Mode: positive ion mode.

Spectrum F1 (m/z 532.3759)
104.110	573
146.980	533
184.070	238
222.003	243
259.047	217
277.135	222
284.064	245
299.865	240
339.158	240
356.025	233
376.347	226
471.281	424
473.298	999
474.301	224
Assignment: The ion is C26H56NNaO6P+. Another ion of the same compound would help confirm this. RT 448 s.

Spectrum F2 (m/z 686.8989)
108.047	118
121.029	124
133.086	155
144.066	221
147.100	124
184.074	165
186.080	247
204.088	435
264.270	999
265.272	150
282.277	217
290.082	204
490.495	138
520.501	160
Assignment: By mass alone: 144.066 C6H10NO3+. No confident formula. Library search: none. RT 490 s.

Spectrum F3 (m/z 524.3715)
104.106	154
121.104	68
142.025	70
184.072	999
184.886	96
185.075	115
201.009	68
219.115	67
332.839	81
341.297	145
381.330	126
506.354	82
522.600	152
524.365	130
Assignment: The ion is C26H55NO7P+. RT 524 s.

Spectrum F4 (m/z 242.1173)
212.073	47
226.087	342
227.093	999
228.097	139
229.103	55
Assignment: Formula candidates: C15H16NO2+ 0.92. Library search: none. RT 261 s.

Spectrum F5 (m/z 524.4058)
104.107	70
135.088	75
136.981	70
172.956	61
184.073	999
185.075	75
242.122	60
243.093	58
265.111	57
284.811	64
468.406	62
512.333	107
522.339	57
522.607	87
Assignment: [M+H]+ of C27H58NO6P; a weak lead is Edelfosine, CCCCCCCCCCCCCCCCCCOCC(COP(=O)([O-])OCC[N+](C)(C)C)OC or something close to it. Likely class: Glycerophospholipids. Confidence 0.52. RT 521 s.
Peak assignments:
104.107 = C5H14NO+
184.073 = C5H15NO4P+
Chance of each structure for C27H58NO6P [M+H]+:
Edelfosine, CCCCCCCCCCCCCCCCCCOCC(COP(=O)([O-])OCC[N+](C)(C)C)OC (52%)
PC(O-1:0/O-18:0), CCCCCCCCCCCCCCCCCCOC(COC)COP(=O)([O-])OCC[N+](C)(C)C (3%)
none of these (45%)

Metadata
Species: Mus musculus
MS platform: impact
Health: colorectal cancer
Extract: methanol-water (1:1)
Material: caecum tissue
Method: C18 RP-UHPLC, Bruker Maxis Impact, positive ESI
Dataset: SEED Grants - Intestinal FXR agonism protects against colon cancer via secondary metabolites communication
